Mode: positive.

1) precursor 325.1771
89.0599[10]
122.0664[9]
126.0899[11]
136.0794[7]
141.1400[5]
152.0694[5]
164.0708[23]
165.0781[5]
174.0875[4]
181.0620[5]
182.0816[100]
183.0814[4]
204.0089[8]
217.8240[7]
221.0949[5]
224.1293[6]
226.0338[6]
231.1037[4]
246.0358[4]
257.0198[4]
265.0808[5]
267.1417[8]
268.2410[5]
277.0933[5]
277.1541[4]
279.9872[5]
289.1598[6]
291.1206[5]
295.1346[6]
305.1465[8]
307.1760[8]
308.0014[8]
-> Ion formula C16H25N2O5+; adduct and structure open. A better scan would help confirm this. It comes off at 3.0 min.
Fragment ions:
182.0816 C9H12NO3+ (loss of C7H13NO2)
164.0708 C9H10NO2+ (loss of C7H15NO3)
152.0694 C8H10NO2+ (loss of C8H15NO3)
89.0599 C4H9O2+

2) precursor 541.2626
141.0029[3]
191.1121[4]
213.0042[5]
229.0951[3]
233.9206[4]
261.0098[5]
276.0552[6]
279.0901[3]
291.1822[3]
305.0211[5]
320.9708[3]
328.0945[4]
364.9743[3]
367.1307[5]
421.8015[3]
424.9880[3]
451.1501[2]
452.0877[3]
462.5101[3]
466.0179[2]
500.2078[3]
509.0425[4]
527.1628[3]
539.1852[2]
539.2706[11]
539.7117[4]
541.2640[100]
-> Ion formula probably C22H46KO12+. A better scan would help confirm this. It comes off at 3.0 min.

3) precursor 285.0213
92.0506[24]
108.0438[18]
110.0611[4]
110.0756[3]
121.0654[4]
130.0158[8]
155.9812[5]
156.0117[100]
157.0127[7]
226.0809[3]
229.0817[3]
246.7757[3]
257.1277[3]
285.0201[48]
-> [M+H]+ of C10H9ClN4O2S; best candidate, uncertain: Sulfachloropyridazine, Nc1ccc(S(=O)(=O)Nc2ccc(Cl)nn2)cc1. Class: Benzene and substituted derivatives. A better scan would help confirm this. It comes off at 3.0 min.
Fragment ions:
285.0201 C10H10ClN4O2S+ (precursor)
156.0117 C6H6NO2S+ (loss of C4H4ClN3)
130.0158 C4H5ClN3+ (loss of C6H5NO2S)
108.0438 C6H6NO+ (loss of C4H4ClN3OS)
Possible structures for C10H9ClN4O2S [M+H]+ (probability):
0.54 Sulfachloropyridazine, Nc1ccc(S(=O)(=O)Nc2ccc(Cl)nn2)cc1
0.33 Sulfaclozine, Nc1ccc(S(=O)(=O)Nc2cncc(Cl)n2)cc1
0.03 sulfachlorpyrazine, Nc1ccc(S(=O)(=O)Nc2cnc(Cl)cn2)cc1
0.10 not listed

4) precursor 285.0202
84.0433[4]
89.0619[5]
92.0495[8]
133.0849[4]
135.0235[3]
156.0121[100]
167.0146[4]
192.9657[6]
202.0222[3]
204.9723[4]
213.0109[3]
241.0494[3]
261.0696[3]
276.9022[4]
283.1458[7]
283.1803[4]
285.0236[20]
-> [M+H]+ of C10H9ClN4O2S, probably Sulfachloropyridazine, Nc1ccc(S(=O)(=O)Nc2ccc(Cl)nn2)cc1. It comes off at 3.0 min.

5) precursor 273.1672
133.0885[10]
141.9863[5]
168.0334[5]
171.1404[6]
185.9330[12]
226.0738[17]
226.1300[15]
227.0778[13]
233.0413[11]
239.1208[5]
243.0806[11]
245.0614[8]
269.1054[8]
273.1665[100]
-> Ion formula probably C12H26NaO5+. A better scan would help confirm this. It comes off at 3.0 min.

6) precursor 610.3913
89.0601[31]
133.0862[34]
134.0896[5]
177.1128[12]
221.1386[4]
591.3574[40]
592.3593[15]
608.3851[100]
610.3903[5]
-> By mass alone: 133.0862 C6H13O3+, 89.0601 C4H9O2+. It comes off at 3.1 min.

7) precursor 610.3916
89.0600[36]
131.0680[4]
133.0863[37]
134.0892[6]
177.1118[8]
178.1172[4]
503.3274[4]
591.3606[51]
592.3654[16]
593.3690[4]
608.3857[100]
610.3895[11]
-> [M+NH4]+ of C26H54O14; best candidate, uncertain: HO-PEG13-OH, OCCOCCOCCOCCOCCOCCOCCOCCOCCOCCOCCOCCOCCO. The selected precursor is its M+2 isotope peak. It comes off at 3.1 min.

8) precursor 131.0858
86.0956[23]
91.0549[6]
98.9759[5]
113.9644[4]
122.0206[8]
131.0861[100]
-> By mass alone: 91.0549 C7H7+. It comes off at 3.3 min.

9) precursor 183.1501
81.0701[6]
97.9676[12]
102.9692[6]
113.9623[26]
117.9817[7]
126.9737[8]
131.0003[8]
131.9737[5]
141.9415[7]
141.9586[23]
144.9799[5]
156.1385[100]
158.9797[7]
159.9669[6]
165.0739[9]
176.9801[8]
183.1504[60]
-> Losses from the precursor: HCN to 156.1385. By mass alone: 156.1385 C9H18NO+, 81.0701 C6H9+. It comes off at 3.4 min.

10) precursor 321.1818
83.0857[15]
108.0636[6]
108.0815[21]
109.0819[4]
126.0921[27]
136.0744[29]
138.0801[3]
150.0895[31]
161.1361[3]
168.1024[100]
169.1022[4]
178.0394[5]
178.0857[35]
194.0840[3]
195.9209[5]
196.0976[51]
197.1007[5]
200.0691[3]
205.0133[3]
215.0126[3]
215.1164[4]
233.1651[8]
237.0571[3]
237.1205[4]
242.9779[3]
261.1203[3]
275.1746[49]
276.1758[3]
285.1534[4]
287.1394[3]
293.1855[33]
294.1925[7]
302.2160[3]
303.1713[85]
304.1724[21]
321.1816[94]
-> Ion C17H25N2O4+, likely [M+H]+ of C17H24N2O4; structure open. It comes off at 3.7 min.
Fragment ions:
321.1816 C17H25N2O4+ (precursor)
303.1713 C17H23N2O3+ (loss of H2O)
293.1855 C16H25N2O3+ (loss of CO)
275.1746 C16H23N2O2+ (loss of CH2O2)
233.1651 C14H21N2O+ (loss of C3H4O3)
196.0976 C10H14NO3+ (loss of C7H11NO)
178.0857 C10H12NO2+ (loss of C7H13NO2)
168.1024 C9H14NO2+ (loss of C8H11NO2)
136.0744 C8H10NO+ (loss of C9H15NO3)
126.0921 C7H12NO+ (loss of C10H13NO3)
108.0815 C7H10N+
83.0857 C6H11+

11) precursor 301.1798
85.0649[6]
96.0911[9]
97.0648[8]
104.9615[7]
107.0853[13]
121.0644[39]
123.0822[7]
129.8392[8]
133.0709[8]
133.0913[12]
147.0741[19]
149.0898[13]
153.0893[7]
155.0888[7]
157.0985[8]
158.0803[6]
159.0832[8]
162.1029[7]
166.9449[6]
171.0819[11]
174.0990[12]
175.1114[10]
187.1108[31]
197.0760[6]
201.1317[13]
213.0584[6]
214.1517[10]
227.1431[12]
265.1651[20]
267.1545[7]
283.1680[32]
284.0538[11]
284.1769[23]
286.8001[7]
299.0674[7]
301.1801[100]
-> Ion formula C19H25O3+; adduct and structure open. It comes off at 3.8 min.

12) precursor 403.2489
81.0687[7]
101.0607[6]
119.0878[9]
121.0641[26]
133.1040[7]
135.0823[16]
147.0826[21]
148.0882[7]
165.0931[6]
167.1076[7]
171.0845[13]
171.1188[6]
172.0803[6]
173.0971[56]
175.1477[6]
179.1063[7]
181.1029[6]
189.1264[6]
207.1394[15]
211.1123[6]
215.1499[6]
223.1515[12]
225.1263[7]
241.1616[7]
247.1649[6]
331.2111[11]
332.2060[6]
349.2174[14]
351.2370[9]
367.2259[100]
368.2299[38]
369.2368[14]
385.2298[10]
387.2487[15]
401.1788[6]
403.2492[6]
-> Ion formula probably C24H35O5+. A better scan would help confirm this. It comes off at 3.8 min.

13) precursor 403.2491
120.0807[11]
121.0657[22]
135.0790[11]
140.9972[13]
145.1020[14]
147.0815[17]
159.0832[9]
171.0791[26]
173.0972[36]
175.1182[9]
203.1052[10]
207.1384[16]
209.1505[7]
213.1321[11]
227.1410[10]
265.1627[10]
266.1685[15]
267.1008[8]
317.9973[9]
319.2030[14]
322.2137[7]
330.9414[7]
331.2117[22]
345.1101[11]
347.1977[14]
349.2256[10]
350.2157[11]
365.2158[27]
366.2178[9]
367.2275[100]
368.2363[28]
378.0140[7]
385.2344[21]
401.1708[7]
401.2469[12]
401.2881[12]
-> Losses from the precursor: 2 H2O to 367.2275. By mass alone: 120.0807 C8H10N+. It comes off at 3.8 min.

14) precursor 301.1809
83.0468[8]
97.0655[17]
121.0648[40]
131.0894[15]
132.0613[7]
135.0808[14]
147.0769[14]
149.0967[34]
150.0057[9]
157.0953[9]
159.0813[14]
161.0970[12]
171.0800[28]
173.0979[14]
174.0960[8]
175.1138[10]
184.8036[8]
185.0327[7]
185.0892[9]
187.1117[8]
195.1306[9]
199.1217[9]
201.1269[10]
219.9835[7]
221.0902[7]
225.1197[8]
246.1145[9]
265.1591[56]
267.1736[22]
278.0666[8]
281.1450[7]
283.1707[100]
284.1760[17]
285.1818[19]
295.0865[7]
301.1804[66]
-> Ion C19H25O3+, likely [M+H]+ of C19H24O3; structure open. It comes off at 3.8 min.

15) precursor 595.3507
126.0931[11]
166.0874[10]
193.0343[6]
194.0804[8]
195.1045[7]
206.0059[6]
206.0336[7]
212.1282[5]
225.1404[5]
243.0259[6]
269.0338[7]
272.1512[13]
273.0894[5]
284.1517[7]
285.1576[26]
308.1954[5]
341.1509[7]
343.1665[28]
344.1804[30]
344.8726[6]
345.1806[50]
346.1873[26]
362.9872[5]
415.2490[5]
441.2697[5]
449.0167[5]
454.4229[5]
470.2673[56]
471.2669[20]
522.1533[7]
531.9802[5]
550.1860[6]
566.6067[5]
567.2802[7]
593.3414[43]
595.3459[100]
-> Ion C33H47N4O6+, likely [M+H]+ of C33H46N4O6; structure open. A better scan would help confirm this. It comes off at 3.9 min.
Fragment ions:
595.3459 C33H47N4O6+ (precursor)
470.2673 C31H36NO3+ (loss of C2H11N3O3)
441.2697 C21H37N4O6+ (loss of C12H10)
346.1873 C19H26N2O4+•
345.1806 C19H25N2O4+
344.1804 C15H26N3O6+
341.1509 C19H21N2O4+
308.1954 C16H26N3O3+
285.1576 C17H21N2O2+
284.1517 C17H20N2O2+•
273.0894 C19H13O2+
272.1512 C16H20N2O2+•
212.1282 C11H18NO3+
195.1045 C14H13N+•
194.0804 C10H12NO3+
193.0343 C7H5N4O3+

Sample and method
Source: Homo sapiens
Instrument: maXis
Study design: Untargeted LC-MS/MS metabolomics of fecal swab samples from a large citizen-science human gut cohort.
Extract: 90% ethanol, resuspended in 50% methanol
Clinical group: unhealthy (not otherwise specified)
Material: feces
Title: AmericanGut3K dataset
